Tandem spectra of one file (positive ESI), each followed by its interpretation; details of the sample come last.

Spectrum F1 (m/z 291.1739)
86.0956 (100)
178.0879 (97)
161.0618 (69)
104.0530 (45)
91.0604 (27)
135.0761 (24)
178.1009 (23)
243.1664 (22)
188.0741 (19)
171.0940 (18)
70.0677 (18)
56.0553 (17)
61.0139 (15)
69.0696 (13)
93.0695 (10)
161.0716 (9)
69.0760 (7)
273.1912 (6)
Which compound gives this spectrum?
Ion formula probably C13H27N2O3S+. tR 12.8 min.

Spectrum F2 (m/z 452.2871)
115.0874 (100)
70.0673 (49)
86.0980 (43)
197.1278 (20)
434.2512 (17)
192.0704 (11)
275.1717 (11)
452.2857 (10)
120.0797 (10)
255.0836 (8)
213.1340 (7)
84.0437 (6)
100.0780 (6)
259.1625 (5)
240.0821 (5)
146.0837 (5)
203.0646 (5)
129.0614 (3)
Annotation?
[M+H]+ of C22H37N5O5; probably CC(C)CC(NC(=O)C1CCC(=O)N1)C(=O)NC(CC(C)C)C(=O)N1CCCC1C(N)=O or a near isomer. Confidence 0.82. tR 12.8 min.
Candidates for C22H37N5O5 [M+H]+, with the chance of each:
  CC(C)CC(NC(=O)C1CCC(=O)N1)C(=O)NC(CC(C)C)C(=O)N1CCCC1C(N)=O: 82%
  not listed: 18%
Assigned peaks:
  452.2857 C22H38N5O5+ precursor
  434.2512 C22H34N4O5+•
  275.1717 C11H23N4O4+ (loss of C11H15NO)
  240.0821 C18H10N+
  213.1340 C9H17N4O2+
  197.1278 C10H17N2O2+
  120.0797 C8H10N+
  115.0874 C5H11N2O+
  84.0437 C4H6NO+

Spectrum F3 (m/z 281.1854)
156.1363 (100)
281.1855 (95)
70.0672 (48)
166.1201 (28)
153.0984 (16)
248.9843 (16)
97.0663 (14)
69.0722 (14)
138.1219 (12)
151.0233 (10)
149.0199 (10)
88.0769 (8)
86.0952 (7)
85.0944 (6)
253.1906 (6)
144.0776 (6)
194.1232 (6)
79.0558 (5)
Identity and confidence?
Ion formula probably C15H25N2O3+. A better scan would help confirm this. Much of the strong signal is not assigned to this ion. tR 12.8 min.

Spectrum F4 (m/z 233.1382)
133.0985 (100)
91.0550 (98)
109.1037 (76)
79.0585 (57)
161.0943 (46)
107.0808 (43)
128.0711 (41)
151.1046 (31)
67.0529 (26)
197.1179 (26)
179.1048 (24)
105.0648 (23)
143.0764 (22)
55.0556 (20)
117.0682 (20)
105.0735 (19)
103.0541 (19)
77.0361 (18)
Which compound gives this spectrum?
Ion formula probably C11H21O5+. This ion alone may not settle the call. Much of the strong signal is not assigned to this ion. tR 12.9 min.

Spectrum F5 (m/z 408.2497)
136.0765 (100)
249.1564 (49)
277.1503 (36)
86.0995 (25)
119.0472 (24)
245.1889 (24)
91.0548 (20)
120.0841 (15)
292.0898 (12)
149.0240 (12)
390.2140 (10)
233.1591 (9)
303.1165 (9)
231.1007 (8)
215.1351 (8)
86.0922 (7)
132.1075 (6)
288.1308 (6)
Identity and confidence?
Ion C21H34N3O5+, likely [M+H]+ of C21H33N3O5; structure open. Confidence 0.83. tR 12.9 min.
Candidates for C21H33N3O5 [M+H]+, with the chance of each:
  Tyr-Leu-Leu, CC(C)CC(NC(=O)C(CC(C)C)NC(=O)C(N)Cc1ccc(O)cc1)C(=O)O: 20%
  Neurotensin 11-13, CCC(C)C(NC(=O)C(N)Cc1ccc(O)cc1)C(=O)NC(CC(C)C)C(=O)O: 8%
  Tyr-Ile-Ile, CCC(C)C(NC(=O)C(NC(=O)C(N)Cc1ccc(O)cc1)C(C)CC)C(=O)O: 6%
  Leu-Tyr-Ile, CCC(C)C(NC(=O)C(Cc1ccc(O)cc1)NC(=O)C(N)CC(C)C)C(=O)O: 6%
  Tyr-Leu-Ile, CCC(C)C(NC(=O)C(CC(C)C)NC(=O)C(N)Cc1ccc(O)cc1)C(=O)O: 4%
  not listed: 56%
Assigned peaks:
  390.2140 C21H30N2O5+•
  245.1889 C17H25O+ (loss of C4H9N3O4)
  231.1007 C14H15O3+ (loss of C7H19N3O2)
  149.0240 C8H5O3+
  136.0765 C8H10NO+
  119.0472 C6H5N3+•
  91.0548 C7H7+

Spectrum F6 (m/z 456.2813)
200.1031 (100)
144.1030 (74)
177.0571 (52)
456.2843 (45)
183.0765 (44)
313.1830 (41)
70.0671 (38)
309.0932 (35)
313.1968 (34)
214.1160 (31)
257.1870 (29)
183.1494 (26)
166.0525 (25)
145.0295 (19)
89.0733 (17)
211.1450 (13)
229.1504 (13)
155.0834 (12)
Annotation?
Ion formula probably C21H38N5O6+. This ion alone may not settle the call. Confidence 0.70. tR 12.9 min.
Assigned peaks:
  456.2843 C21H38N5O6+ precursor
  257.1870 C13H25N2O3+ (loss of C8H13N3O3)
  211.1450 C11H19N2O2+
  200.1031 C8H14N3O3+
  183.1494 C10H19N2O+
  183.0765 C8H11N2O3+
  177.0571 C13H7N+•
  166.0525 C11H6N2+•
  145.0295 C9H5O2+
  144.1030 C7H14NO2+

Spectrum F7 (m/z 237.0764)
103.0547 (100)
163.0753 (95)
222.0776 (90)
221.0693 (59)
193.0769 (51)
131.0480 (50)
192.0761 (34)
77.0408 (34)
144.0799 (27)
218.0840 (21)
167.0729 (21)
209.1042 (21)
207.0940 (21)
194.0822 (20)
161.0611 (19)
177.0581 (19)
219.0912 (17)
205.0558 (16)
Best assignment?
Ion formula probably C12H13O5+. tR 12.9 min.

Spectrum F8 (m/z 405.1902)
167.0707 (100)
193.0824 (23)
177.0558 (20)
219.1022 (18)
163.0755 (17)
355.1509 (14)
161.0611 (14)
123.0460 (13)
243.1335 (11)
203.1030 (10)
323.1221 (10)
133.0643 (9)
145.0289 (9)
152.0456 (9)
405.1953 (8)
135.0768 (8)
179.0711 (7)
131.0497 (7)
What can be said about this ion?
Ion C22H29O7+, likely [M+H]+ of C22H28O7; structure open. Confidence 0.77. tR 12.9 min.
Assigned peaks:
  405.1953 C22H29O7+ precursor
  219.1022 C13H15O3+ (loss of C9H14O4)
  179.0711 C10H11O3+
  177.0558 C10H9O3+
  167.0707 C9H11O3+
  163.0755 C10H11O2+
  145.0289 C9H5O2+
  133.0643 C9H9O+
  131.0497 C9H7O+

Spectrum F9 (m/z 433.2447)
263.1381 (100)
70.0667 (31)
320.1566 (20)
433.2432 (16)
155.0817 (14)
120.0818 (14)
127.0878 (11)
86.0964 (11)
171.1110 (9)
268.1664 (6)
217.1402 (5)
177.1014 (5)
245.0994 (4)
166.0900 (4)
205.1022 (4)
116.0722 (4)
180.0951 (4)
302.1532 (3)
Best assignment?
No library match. No confident formula. Small ions: 127.0878 C6H11N2O+, 120.0818 C8H10N+, 86.0964 C5H12N+. tR 12.9 min.

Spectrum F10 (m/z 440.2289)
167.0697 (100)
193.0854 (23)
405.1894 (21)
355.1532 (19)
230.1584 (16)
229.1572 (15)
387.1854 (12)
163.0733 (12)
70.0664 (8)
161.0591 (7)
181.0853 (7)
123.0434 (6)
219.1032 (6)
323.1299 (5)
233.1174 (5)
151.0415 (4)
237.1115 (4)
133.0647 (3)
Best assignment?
Tentatively 5,5'-Dimethoxysecoisolariciresinol, COc1cc(CC(CO)C(CO)Cc2cc(OC)c(O)c(OC)c2)cc(OC)c1O (C22H30O8, [M+NH4]+). Confidence 0.52. tR 12.9 min.
Candidates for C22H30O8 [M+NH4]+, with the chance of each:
  5,5'-Dimethoxysecoisolariciresinol, COc1cc(CC(CO)C(CO)Cc2cc(OC)c(O)c(OC)c2)cc(OC)c1O: 52%
  not listed: 48%
Assigned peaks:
  405.1894 C22H29O7+ (loss of H2O + NH3)
  355.1532 C21H23O5+ (loss of CH11NO3)
  323.1299 C20H19O4+ (loss of C2H15NO4)
  233.1174 C14H17O3+
  229.1572 C16H21O+
  219.1032 C13H15O3+
  193.0854 C11H13O3+
  181.0853 C10H13O3+
  167.0697 C9H11O3+
  161.0591 C10H9O2+
  123.0434 C7H7O2+

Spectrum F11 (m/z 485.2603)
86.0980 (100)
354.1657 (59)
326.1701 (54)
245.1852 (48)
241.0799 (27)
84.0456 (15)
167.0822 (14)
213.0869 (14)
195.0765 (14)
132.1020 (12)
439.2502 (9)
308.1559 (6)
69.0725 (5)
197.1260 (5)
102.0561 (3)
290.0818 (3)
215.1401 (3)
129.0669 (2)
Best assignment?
Ion formula C22H37N4O8+; adduct and structure open. Likely class: Polypeptides. Confidence 0.96. tR 12.9 min.
Assigned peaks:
  354.1657 C16H24N3O6+ (loss of C6H13NO2)
  326.1701 C15H24N3O5+ (loss of C7H13NO3)
  245.1852 C12H25N2O3+
  213.0869 C9H13N2O4+
  195.0765 C9H11N2O3+
  167.0822 C8H11N2O2+
  132.1020 C6H14NO2+
  84.0456 C4H6NO+

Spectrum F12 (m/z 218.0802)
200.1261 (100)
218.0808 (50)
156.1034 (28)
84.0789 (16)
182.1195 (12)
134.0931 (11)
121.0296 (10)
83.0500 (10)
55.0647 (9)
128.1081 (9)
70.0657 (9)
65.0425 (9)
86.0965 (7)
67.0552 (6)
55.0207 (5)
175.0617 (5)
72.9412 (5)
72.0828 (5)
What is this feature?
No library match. No confident formula. Small ions: 83.0500 C5H7O+, 70.0657 C4H8N+, 67.0552 C5H7+. tR 12.9 min.

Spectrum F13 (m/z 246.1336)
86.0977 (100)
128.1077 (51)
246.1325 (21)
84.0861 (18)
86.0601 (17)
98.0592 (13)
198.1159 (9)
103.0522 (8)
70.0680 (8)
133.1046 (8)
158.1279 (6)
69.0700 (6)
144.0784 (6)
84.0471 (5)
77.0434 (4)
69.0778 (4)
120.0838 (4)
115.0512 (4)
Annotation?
Ion formula probably C11H20NO5+. Confidence 0.55. tR 12.9 min.
Candidates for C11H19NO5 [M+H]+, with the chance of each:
  2-(2-acetamido-4-methylpentanoyl)oxypropanoic acid, CC(=O)NC(CC(C)C)C(=O)OC(C)C(=O)O: 17%
  not listed: 83%
Assigned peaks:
  246.1325 C11H20NO5+ precursor
  128.1077 C7H14NO+ (loss of C4H6O4)
  98.0592 C5H8NO+ (loss of C6H12O4)
  86.0977 C5H12N+ (loss of C6H8O5)
  86.0601 C4H8NO+ (loss of C7H12O4)
  69.0700 C5H9+ (loss of C6H11NO5)

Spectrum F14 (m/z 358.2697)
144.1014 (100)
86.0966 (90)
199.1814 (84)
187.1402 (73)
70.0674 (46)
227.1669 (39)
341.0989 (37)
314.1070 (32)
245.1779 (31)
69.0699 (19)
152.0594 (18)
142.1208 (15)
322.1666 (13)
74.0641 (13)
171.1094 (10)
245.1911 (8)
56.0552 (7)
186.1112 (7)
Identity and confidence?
Ion formula probably C18H36N3O4+. Confidence 0.78. tR 12.9 min.
Candidates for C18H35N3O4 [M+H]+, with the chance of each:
  Ile-Ile-Ile, CCC(C)C(N)C(=O)NC(C(=O)NC(C(=O)O)C(C)CC)C(C)CC: 13%
  Leu-leu-leu, CC(C)CC(N)C(=O)NC(CC(C)C)C(=O)NC(CC(C)C)C(=O)O: 11%
  Ile-Leu-Leu, CCC(C)C(N)C(=O)NC(CC(C)C)C(=O)NC(CC(C)C)C(=O)O: 9%
  Ile-Ile-Leu, CCC(C)C(N)C(=O)NC(C(=O)NC(CC(C)C)C(=O)O)C(C)CC: 5%
  Leu-Ile-Ile, CCC(C)C(NC(=O)C(NC(=O)C(N)CC(C)C)C(C)CC)C(=O)O: 4%
  not listed: 58%
Assigned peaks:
  245.1911 C17H25O+ (loss of CH11N3O3)
  245.1779 C16H23NO+•
  227.1669 C16H21N+•
  199.1814 C11H23N2O+ (loss of C7H13NO3)
  186.1112 C9H16NO3+ (loss of C9H20N2O)
  144.1014 C7H14NO2+
  86.0966 C5H12N+
  69.0699 C5H9+

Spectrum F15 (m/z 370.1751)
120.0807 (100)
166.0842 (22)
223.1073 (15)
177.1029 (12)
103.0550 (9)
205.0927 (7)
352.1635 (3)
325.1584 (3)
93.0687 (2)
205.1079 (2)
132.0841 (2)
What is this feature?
[M+H]+ of C20H23N3O4; probably Phe-Gly-Phe, NC(Cc1ccccc1)C(=O)NCC(=O)NC(Cc1ccccc1)C(=O)O or a near isomer. Confidence 0.77. tR 12.9 min.
Candidates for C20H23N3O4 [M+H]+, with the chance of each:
  Phe-Gly-Phe, NC(Cc1ccccc1)C(=O)NCC(=O)NC(Cc1ccccc1)C(=O)O: 77%
  not listed: 23%
Assigned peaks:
  223.1073 C11H15N2O3+ (loss of C9H9NO)
  177.1029 C10H13N2O+ (loss of C10H11NO3)
  120.0807 C8H10N+
  103.0550 C8H7+

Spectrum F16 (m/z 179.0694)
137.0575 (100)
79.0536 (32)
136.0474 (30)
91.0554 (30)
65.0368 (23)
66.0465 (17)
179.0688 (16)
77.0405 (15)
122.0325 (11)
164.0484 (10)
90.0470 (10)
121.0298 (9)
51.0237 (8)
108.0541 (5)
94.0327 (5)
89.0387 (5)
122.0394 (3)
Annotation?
Ion C10H11O3+, likely [M+H]+ of C10H10O3; structure open. Much of the strong signal is not assigned to this ion. tR 13.0 min.

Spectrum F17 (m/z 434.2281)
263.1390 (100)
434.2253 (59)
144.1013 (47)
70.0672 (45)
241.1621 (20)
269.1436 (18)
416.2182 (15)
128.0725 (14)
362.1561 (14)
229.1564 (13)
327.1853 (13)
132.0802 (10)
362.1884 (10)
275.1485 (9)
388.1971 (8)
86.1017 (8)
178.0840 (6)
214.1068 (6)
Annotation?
Ion C22H32N3O6+, likely [M+H]+ of C22H31N3O6; structure open. Confidence 0.78. tR 13.0 min.
Candidates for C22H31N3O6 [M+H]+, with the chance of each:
  CC(O)C(=O)NC(C(=O)N1CCCC1C(=O)NC(Cc1ccccc1)C(=O)O)C(C)C (in silico): 6%
  CC(C)C(=O)NC(C(=O)N1CCCC1C(=O)NC(Cc1ccccc1)C(=O)O)C(C)O (in silico): 6%
  O=C(CCCCCCC(=O)N1CCCC1C(=O)NC(Cc1ccccc1)C(=O)O)NO: 4%
  not listed: 84%
Assigned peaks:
  434.2253 C22H32N3O6+ precursor
  416.2182 C22H30N3O5+ (loss of H2O)
  362.1884 C22H24N3O2+ (loss of H8O4)
  327.1853 C20H25NO3+•
  275.1485 C13H23O6+ (loss of C9H9N3)
  263.1390 C14H19N2O3+ (loss of C8H13NO3)
  229.1564 C11H21N2O3+
  214.1068 C10H16NO4+
  144.1013 C7H14NO2+
  132.0802 C9H10N+

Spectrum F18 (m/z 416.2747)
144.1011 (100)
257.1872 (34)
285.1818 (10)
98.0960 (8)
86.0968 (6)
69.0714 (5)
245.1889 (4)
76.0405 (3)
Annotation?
Ion formula probably C20H38N3O6+. Confidence 0.69. tR 13.0 min.
Assigned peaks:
  285.1818 C14H25N2O4+ (loss of C6H13NO2)
  257.1872 C13H25N2O3+ (loss of C7H13NO3)
  245.1889 C17H25O+ (loss of C3H13N3O5)
  144.1011 C7H14NO2+
  98.0960 C6H12N+
  86.0968 C5H12N+

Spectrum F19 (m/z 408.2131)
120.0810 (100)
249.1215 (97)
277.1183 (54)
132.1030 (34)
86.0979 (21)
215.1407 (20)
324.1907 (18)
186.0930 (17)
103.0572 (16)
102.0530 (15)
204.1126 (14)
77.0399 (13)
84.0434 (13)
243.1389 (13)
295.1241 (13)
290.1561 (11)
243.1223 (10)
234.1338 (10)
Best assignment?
Ion C20H30N3O6+, likely [M+H]+ of C20H29N3O6; structure open. Likely class: Polypeptides. Confidence 0.94. tR 13.0 min.
Candidates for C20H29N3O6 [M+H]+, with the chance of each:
  Phe-Glu-Leu, CC(C)CC(NC(=O)C(CCC(=O)O)NC(=O)C(N)Cc1ccccc1)C(=O)O: 30%
  Phe-Glu-Ile, CCC(C)C(NC(=O)C(CCC(=O)O)NC(=O)C(N)Cc1ccccc1)C(=O)O: 14%
  not listed: 56%
Assigned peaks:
  324.1907 C16H26N3O4+ (loss of C4H4O2)
  277.1183 C14H17N2O4+ (loss of C6H13NO2)
  243.1389 C16H19O2+ (loss of C4H11N3O4)
  243.1223 C12H19O5+ (loss of C8H11N3O)
  234.1338 C10H20NO5+ (loss of C10H10N2O)
  215.1407 C10H19N2O3+ (loss of C10H11NO3)
  204.1126 C11H14N3O+
  132.1030 C6H14NO2+
  120.0810 C8H10N+
  84.0434 C4H6NO+

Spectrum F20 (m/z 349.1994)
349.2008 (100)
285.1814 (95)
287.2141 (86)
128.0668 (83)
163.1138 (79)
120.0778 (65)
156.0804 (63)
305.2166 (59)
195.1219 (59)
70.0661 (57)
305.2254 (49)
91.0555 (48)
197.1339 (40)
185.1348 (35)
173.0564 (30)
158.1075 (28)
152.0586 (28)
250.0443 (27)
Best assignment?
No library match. No confident formula. Small ions: 156.0804 C11H10N+, 70.0661 C4H8N+. tR 13.0 min.

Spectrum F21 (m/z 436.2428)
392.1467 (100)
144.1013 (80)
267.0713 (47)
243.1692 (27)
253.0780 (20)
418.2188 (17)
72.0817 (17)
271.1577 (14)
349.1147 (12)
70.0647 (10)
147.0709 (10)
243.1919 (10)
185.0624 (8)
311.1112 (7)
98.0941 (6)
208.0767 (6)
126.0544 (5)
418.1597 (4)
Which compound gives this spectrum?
Ion formula probably C22H34N3O6+. A better scan would help confirm this. tR 13.0 min.

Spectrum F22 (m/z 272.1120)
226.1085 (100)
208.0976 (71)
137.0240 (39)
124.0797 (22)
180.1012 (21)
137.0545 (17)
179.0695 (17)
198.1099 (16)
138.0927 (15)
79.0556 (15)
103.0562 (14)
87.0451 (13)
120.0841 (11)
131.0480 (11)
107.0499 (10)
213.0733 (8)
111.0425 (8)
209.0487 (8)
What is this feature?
Ion C12H18NO6+, likely [M+H]+ of C12H17NO6; structure open. Confidence 0.78. tR 13.1 min.
Assigned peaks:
  226.1085 C11H16NO4+ (loss of CH2O2)
  208.0976 C11H14NO3+ (loss of CH2O2 + H2O)
  180.1012 C10H14NO2+ (loss of C2H4O4)
  179.0695 C10H11O3+ (loss of C2H7NO3)
  137.0240 C7H5O3+ (loss of C5H13NO3)
  131.0480 C9H7O+ (loss of C3H11NO5)
  107.0499 C7H7O+ (loss of C5H11NO5)
  87.0451 C4H7O2+ (loss of C8H11NO4)

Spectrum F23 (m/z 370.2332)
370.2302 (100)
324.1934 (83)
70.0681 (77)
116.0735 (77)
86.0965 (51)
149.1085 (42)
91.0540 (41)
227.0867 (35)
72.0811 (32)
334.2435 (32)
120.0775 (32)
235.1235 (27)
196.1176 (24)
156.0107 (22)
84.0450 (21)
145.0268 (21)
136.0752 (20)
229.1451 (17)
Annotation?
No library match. No confident formula. Mass differences fit C2H6O to 324.1934. Small ions: 91.0540 C7H7+, 86.0965 C5H12N+, 84.0450 C4H6NO+, 72.0811 C4H10N+. tR 13.1 min.

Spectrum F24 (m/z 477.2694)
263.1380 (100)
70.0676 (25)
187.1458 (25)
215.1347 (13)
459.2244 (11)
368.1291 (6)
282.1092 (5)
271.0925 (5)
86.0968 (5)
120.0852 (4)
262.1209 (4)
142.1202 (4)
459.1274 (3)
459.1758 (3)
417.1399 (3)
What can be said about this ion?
Ion C24H37N4O6+, likely [M+H]+ of C24H36N4O6; structure open. A better scan would help confirm this. Confidence 0.82. tR 13.1 min.
Candidates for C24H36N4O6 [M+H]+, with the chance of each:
  CCC(C)C(NC(=O)C(N)C(C)O)C(=O)N1CCCC1C(=O)NC(Cc1ccccc1)C(=O)O (in silico): 10%
  CC(C)CC(NC(=O)C(N)C(C)O)C(=O)N1CCCC1C(=O)NC(Cc1ccccc1)C(=O)O (in silico): 5%
  not listed: 85%
Assigned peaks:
  282.1092 C12H16N3O5+ (loss of C12H21NO)
  271.0925 C11H15N2O6+
  263.1380 C14H19N2O3+
  86.0968 C5H12N+

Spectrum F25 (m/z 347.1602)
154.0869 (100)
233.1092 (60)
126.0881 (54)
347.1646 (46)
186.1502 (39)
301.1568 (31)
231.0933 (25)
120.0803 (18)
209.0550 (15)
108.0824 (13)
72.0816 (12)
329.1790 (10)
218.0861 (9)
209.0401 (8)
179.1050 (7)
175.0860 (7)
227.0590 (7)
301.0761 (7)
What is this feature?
Ion formula probably C18H23N2O5+. Confidence 0.57. tR 13.1 min.
Assigned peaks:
  301.1568 C17H21N2O3+ (loss of CH2O2)
  231.0933 C16H11N2+ (loss of C2H12O5)
  209.0550 C9H9N2O4+ (loss of C9H14O)
  175.0860 C10H11N2O+ (loss of C8H12O4)
  154.0869 C8H12NO2+ (loss of C10H11NO3)
  120.0803 C8H10N+
  72.0816 C4H10N+

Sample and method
Source given for the study: vinegar
MS platform: Agilent 5977B,  TripleTOF5600
Material: commercial vinegar
Study: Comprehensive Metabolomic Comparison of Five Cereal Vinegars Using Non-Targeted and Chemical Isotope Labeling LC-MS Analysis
